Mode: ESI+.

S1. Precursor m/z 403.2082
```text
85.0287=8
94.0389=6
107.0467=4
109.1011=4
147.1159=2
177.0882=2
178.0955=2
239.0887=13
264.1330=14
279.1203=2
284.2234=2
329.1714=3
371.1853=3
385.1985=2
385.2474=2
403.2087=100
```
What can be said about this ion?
Losses from the precursor: H2O to 385.1985. Fragments with one fitting formula: 147.1159 C11H15+, 109.1011 C8H13+, 85.0287 C4H5O2+. Tentative formulas, best first: C21H32NaO6+, score 0.45. RT = 3.9 min

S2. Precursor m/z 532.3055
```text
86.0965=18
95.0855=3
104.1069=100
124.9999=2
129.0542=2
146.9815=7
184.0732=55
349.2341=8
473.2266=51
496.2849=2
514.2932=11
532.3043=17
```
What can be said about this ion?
Losses from the precursor: H2O to 514.2932. Fragments with one fitting formula: 104.1069 C5H14NO+, 86.0965 C5H12N+. Commonly read as 104.1069 (choline), though other structures fit. RT = 3.8 min

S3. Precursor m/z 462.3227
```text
79.0543=15 "C6H7+"
81.0699=11 "C6H9+"
85.0285=72 "C4H5O2+"
91.0543=12 "C7H7+"
93.0698=20 "C7H9+"
95.0855=16 "C7H11+"
105.0700=10 "C8H9+"
107.0854=10 "C8H11+"
109.1011=7 "C8H13+"
117.0698=8 "C9H9+"
119.0856=9 "C9H11+"
121.1011=7 "C9H13+"
131.0852=9 "C10H11+"
133.1010=11 "C10H13+"
144.1019=9 "C7H14NO2+"
145.1014=7 "C11H13+"
147.1170=4 "C11H15+"
159.1172=5 "C12H15+"
161.1327=4 "C12H17+"
173.1322=4 "C13H17+"
444.3121=25 "C27H42NO4+"
462.3212=100 "C27H44NO5+ precursor"
```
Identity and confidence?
A weak lead: CAR 20:5;O, C27H43NO5, [M+H]+. Confidence 0.76. RT = 4.1 min

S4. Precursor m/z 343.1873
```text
78.1074=4
83.0856=57 "C6H11+"
85.0283=11 "C4H5O2+"
89.0596=14 "C4H9O2+"
95.0856=4 "C7H11+"
97.1011=6 "C7H13+"
98.9841=92 "H4O4P+"
101.0959=54 "C6H13O+"
109.1011=6 "C8H13+"
109.1460=4
111.0798=4 "C7H11O+"
121.1013=6 "C9H13+"
124.9997=29 "C2H6O4P+"
143.0103=86 "C2H8O5P+"
148.1527=4
169.0260=6 "C4H10O5P+"
187.0365=9 "C4H12O6P+"
199.0727=28 "C6H16O5P+"
243.0992=100 "C8H20O6P+"
343.1876=99 "C14H32O7P+ precursor"
```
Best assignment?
[M+H]+ of C14H31O7P; best candidate, uncertain: bis(2-butoxyethyl) 2-hydroxyethyl phosphate, CCCCOCCOP(=O)(OCCO)OCCOCCCC. Likely class: Organic phosphoric acids and derivatives. Confidence 0.63. RT = 3.8 min.
Candidates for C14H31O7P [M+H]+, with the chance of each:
- bis(2-butoxyethyl) 2-hydroxyethyl phosphate, CCCCOCCOP(=O)(OCCO)OCCOCCCC, p=63%
- CCCCOCCOCCOP(=O)(O)OCCOCCCC (in silico), p=5%
- none of these, p=32%

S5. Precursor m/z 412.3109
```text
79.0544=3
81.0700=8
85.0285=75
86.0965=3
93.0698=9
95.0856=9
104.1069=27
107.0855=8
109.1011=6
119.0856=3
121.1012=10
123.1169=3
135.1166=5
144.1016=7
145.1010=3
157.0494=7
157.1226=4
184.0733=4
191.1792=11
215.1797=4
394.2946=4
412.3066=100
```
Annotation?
Fragments with one fitting formula: 157.1226 C9H17O2+, 135.1166 C10H15+, 121.1012 C9H13+, 109.1011 C8H13+, 107.0855 C8H11+, 104.1069 C5H14NO+, 95.0856 C7H11+, 93.0698 C7H9+, 85.0285 C4H5O2+, 81.0700 C6H9+. Commonly read as 104.1069 (choline), though other structures fit. RT = 3.9 min

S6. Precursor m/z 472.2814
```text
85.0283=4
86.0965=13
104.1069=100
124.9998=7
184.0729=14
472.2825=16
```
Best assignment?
Tentative formulas, best first: C24H43NO6P+, score 0.60. If right, neutral C24H42NO6P, [M+H]+. If C24H43NO6P+: assigned ions: 184.0729 C5H15NO4P+, 124.9998 C2H6O4P+, 104.1069 C5H14NO+, 86.0965 C5H12N+, 85.0283 C4H5O2+. RT = 4.0 min

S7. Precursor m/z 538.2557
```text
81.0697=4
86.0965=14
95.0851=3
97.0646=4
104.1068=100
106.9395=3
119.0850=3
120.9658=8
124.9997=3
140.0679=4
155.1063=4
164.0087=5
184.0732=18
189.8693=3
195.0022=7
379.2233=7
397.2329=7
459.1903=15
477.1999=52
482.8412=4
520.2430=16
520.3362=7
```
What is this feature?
Losses from the precursor: H2O to 520.2430. Fragments with one fitting formula: 104.1068 C5H14NO+, 86.0965 C5H12N+. Commonly read as 104.1068 (choline), though other structures fit. Tentative formulas, best first: C29H36N3O7+, score 0.25; C26H42ClNNaO7+, score 0.11. RT = 3.9 min

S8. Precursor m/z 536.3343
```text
86.0964=16 "C5H12N+"
104.1069=84 "C5H14NO+"
124.9997=7 "C2H6O4P+"
184.0731=100 "C5H15NO4P+"
495.1262=3
518.3218=6 "C26H49NO7P+"
536.3342=30 "C26H51NO8P+ precursor"
```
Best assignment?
A weak lead: LPC 18:2;O, C26H50NO8P, [M+H]+. Confidence 0.95. RT = 4.2 min

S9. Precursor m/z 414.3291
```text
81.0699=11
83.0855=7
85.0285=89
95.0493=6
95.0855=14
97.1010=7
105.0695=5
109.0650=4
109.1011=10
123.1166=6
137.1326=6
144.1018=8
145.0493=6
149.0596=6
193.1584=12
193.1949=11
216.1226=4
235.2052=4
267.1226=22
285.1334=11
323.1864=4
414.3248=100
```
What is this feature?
Fragments with one fitting formula: 137.1326 C10H17+, 123.1166 C9H15+, 109.1011 C8H13+, 105.0695 C8H9+, 97.1010 C7H13+, 95.0855 C7H11+, 95.0493 C6H7O+, 85.0285 C4H5O2+, 83.0855 C6H11+, 81.0699 C6H9+. RT = 4.3 min

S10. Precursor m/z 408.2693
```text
79.0543=21 "C6H7+"
81.0698=14 "C6H9+"
85.0284=25 "C4H5O2+"
91.0544=13 "C7H7+"
93.0695=16 "C7H9+"
95.0854=9 "C7H11+"
105.0699=9 "C8H9+"
107.0853=11 "C8H11+"
109.0647=7 "C7H9O+"
117.0695=9 "C9H9+"
119.0856=10 "C9H11+"
121.1010=22 "C9H13+"
131.0853=19 "C10H11+"
133.1010=9 "C10H13+"
135.1168=6 "C10H15+"
144.1018=8 "C7H14NO2+"
145.1012=17 "C11H13+"
161.1320=11 "C12H17+"
187.1483=23 "C14H19+"
205.1583=7 "C14H21O+"
349.2000=5 "C18H30NaO5+"
408.2696=100 "C21H39NNaO5+ precursor"
```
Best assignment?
Tentative composition C21H39NNaO5+. This ion alone may not settle the call. Confidence 0.59. RT = 4.0 min

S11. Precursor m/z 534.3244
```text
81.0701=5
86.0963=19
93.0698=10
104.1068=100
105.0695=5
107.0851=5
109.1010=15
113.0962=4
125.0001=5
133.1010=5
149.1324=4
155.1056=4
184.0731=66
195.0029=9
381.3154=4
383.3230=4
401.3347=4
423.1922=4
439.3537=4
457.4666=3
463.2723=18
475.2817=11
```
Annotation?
Fragments with one fitting formula: 133.1010 C10H13+, 109.1010 C8H13+, 107.0851 C8H11+, 104.1068 C5H14NO+, 93.0698 C7H9+, 86.0963 C5H12N+. Commonly read as 104.1068 (choline), though other structures fit. RT = 4.1 min

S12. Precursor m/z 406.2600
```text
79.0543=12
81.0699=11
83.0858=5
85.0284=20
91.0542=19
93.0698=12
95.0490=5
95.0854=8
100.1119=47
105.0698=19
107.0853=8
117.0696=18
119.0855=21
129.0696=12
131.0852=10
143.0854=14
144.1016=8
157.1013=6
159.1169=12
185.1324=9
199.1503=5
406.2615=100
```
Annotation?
Tentative formulas, best first: C23H36NO5+, score 0.64. If C23H36NO5+: fragments: 185.1324 C14H17+, 159.1169 C12H15+, 157.1013 C12H13+, 144.1016 C7H14NO2+, 143.0854 C11H11+, 131.0852 C10H11+, 129.0696 C10H9+, 119.0855 C9H11+, 117.0696 C9H9+, 107.0853 C8H11+, 105.0698 C8H9+, 100.1119 C6H14N+, 95.0854 C7H11+, 95.0490 C6H7O+, 93.0698 C7H9+, 91.0542 C7H7+, 85.0284 C4H5O2+, 83.0858 C6H11+, 81.0699 C6H9+, 79.0543 C6H7+. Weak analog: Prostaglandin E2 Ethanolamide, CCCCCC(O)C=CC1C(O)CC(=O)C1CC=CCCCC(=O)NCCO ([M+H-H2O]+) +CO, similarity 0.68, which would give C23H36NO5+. RT = 3.9 min

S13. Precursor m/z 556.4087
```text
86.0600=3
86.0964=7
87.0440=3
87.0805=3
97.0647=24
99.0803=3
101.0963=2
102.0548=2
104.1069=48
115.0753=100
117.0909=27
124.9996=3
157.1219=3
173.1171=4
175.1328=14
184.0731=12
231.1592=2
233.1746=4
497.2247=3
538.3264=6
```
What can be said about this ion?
Fragments with one fitting formula: 104.1069 C5H14NO+, 97.0647 C6H9O+, 86.0964 C5H12N+. Commonly read as 104.1069 (choline), though other structures fit. Tentative formulas, best first: C26H59N3O7P+, score 0.11. RT = 4.1 min

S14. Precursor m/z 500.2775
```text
81.0699=45 "C6H9+"
83.0858=23 "C6H11+"
85.0285=100 "C4H5O2+"
91.0542=13 "C7H7+"
93.0698=21 "C7H9+"
95.0854=45 "C7H11+"
97.1011=14 "C7H13+"
104.1069=16 "C5H14NO+"
109.1012=32 "C8H13+"
121.1009=13 "C9H13+"
123.1164=20 "C9H15+"
131.0856=19 "C10H11+"
135.1167=14 "C10H15+"
137.1328=13 "C10H17+"
149.1326=13 "C11H17+"
265.2160=55 "C17H29O2+"
267.2111=13 "C20H27+"
283.2264=52 "C17H31O3+"
285.2215=31 "C20H29O+"
339.2531=63 "C20H35O4+"
359.2568=30 "C23H35O3+"
367.2492=16 "C21H35O5+"
```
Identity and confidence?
A weak lead: CAR 20:5;O, C27H43NO5, [M+K]+. This ion alone may not settle the call. Confidence 0.66. RT = 4.1 min

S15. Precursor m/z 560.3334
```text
86.0964=16 "C5H12N+"
104.1069=100 "C5H14NO+"
124.9993=3
142.9386=2
146.9813=12 "C2H5NaO4P+"
184.0732=24
377.2665=12
501.2581=58 "C23H43NaO8P+"
542.3157=4
560.3388=13
```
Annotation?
Likely the lipid LPC 18:1;O (C26H52NO8P, [M+Na]+). This ion alone may not settle the call. Confidence 0.84. RT = 4.1 min

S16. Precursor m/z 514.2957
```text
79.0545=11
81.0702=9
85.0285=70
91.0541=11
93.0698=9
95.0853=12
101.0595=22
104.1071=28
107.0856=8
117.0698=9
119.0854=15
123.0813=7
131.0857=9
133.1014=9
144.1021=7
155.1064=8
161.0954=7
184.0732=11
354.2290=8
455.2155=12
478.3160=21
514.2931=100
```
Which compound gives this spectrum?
Fragments with one fitting formula: 144.1021 C7H14NO2+, 133.1014 C10H13+, 131.0857 C10H11+, 119.0854 C9H11+, 117.0698 C9H9+, 107.0856 C8H11+, 104.1071 C5H14NO+, 95.0853 C7H11+, 93.0698 C7H9+, 91.0541 C7H7+, 85.0285 C4H5O2+, 81.0702 C6H9+, 79.0545 C6H7+. Commonly read as 104.1071 (choline), 91.0541 (benzyl or tropylium), though other structures fit. Tentative formulas, best first: C33H40NO4+, score 0.45. RT = 3.8 min

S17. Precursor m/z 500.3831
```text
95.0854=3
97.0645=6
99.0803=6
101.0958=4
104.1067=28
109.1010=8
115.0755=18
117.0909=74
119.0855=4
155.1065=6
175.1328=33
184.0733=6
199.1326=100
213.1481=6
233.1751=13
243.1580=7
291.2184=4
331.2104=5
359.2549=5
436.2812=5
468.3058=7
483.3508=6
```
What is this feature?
Fragments with one fitting formula: 115.0755 C6H11O2+, 109.1010 C8H13+, 104.1067 C5H14NO+. Commonly read as 104.1067 (choline), though other structures fit. RT = 3.8 min

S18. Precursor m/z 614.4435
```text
97.0647=22 "C6H9O+"
101.0960=5 "C6H13O+"
115.0753=100 "C6H11O2+"
117.0907=22 "C6H13O2+"
119.0427=5
122.0928=5
132.8275=5
153.0111=6
175.1325=16 "C9H19O3+"
184.0732=15 "C9H12O4+•"
290.3102=5
364.2402=6
456.3631=5
596.3309=9
```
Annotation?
Tentative composition C30H64NO11+. Confidence 0.68. RT = 4.3 min

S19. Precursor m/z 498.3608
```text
81.0701=14 "C6H9+"
91.0542=14 "C7H7+"
93.0698=13 "C7H9+"
95.0856=12 "C7H11+"
97.0647=24 "C6H9O+"
98.9841=9
104.1069=33
105.0699=11 "C8H9+"
115.0753=100 "C6H11O2+"
117.0696=11 "C9H9+"
117.0909=23 "C6H13O2+"
129.0697=10 "C10H9+"
131.0856=14 "C10H11+"
143.0855=10 "C11H11+"
157.1011=8 "C12H13+"
175.1328=9 "C9H19O3+"
184.0736=8
185.1325=8 "C14H17+"
199.1477=13 "C15H19+"
265.1951=11 "C20H25+"
283.2053=16
357.2419=22
```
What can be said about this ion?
The ion is C24H52NO9+. This scan alone may not settle the call. Confidence 0.94. RT = 3.8 min

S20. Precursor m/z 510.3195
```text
85.0284=2
86.0965=17 "C5H12N+"
97.0646=2
104.1069=83 "C5H14NO+"
124.9995=7 "C2H6O4P+"
184.0732=100 "C5H15NO4P+"
474.2963=5 "C24H45NO6P+"
492.3080=39 "C24H47NO7P+"
510.3240=7 "C24H49NO8P+ precursor"
```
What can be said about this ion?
A weak lead: LPC 16:1;O, C24H48NO8P, [M+H]+. Confidence 0.95. RT = 3.8 min

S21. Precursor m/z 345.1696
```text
81.0701=2 "C6H9+"
93.0700=2 "C7H9+"
97.0647=4 "C6H9O+"
104.1066=2
105.0701=3 "C8H9+"
107.0856=3 "C8H11+"
111.0809=2 "C7H11O+"
122.0597=2
177.0884=11
191.0680=9
209.0926=2
263.1273=3 "C15H19O4+"
273.1473=11 "C17H21O3+"
287.1258=3
288.1333=4
317.1739=4 "C19H25O4+"
328.2025=2
345.1676=100 "C20H25O5+ precursor"
```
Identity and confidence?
Tentative composition C20H25O5+. Confidence 0.74. RT = 3.8 min

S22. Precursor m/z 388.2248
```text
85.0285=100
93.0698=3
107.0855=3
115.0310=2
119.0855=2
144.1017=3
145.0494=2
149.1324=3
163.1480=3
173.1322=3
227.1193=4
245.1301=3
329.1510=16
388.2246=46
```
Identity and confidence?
Losses from the precursor: C3H9N to 329.1510. Fragments with one fitting formula: 85.0285 C4H5O2+. Tentative formulas, best first: C19H35NO5P+, score 0.14. RT = 4.2 min

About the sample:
Sample origin: Tunicata
Acquired on: Q Exactive
Preparation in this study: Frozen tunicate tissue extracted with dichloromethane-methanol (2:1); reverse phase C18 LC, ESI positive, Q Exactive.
Sample metadata: method: C18 reverse phase, ESI positive, Q Exactive; material: tunicate tissue; strain: Didemnum sp 006 RSA SPN Brightorangecrust; extract: dichloromethane-methanol (2:1)
Title: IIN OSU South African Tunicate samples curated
